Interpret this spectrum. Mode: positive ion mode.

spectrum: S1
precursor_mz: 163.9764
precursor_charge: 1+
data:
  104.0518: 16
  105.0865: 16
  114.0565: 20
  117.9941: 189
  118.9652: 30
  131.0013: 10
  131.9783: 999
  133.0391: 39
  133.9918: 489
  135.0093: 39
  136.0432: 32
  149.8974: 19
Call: Reads as inorganic or metal-containing ion. A better scan would help confirm this. Estimated probability 0.63. Observed at 18.0 min.

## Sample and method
Organism: Homo sapiens
Instrument: LTQ Orbitrap Velos (Thermo Scientific)
Material: maternal plasma
Project: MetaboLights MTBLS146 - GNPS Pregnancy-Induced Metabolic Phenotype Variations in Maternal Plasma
Keywords: Homo sapiens
